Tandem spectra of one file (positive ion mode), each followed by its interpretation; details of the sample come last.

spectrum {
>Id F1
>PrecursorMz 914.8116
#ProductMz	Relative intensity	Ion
914.813	100	C58H108NO6+ (precursor)
896.879	22
615.534	17	C40H71O4+
601.519	12	C39H69O4+
617.547	11
614.624	6	C42H80NO+
264.268	5	C18H34N+
591.526	4
632.634	4	C42H82NO2+
603.536	4	C39H71O4+
634.646	4
641.548	3	C42H73O4+
897.778	3
897.801	3
565.519	3	C36H69O4+
627.543	3
591.547	2
593.550	2	C38H73O4+
}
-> The ion is C58H108NO6+. Likely class: Glycerolipids. Eluted at 10.6 min.

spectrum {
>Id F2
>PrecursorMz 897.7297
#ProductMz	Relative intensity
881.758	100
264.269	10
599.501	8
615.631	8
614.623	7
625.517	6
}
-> The ion is C55H102KO6+. Another ion of the same compound would help confirm this. Eluted at 10.6 min.

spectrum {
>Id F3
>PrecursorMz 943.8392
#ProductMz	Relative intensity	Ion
943.847	100	C59H111N2O6+ (precursor)
907.766	13
644.569	11
602.519	8
646.582	7
926.822	6	C59H108NO6+ (NH3 lost)
601.521	5	C39H69O4+
645.581	4
603.529	2	C34H71N2O6+
643.565	2
600.501	2	C38H66NO4+
672.603	2
621.566	1
622.569	1	C43H74O2+•
940.787	1
925.917	1
605.541	1
620.555	1
}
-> Tentative composition C59H111N2O6+. Another ion of the same compound would help confirm this. Eluted at 10.7 min.

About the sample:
Organism: Homo sapiens
Study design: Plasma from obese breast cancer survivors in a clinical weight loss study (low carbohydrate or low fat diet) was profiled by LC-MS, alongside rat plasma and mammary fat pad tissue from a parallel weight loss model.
Sample: material: plasma; method: QTOF positive mode
Project: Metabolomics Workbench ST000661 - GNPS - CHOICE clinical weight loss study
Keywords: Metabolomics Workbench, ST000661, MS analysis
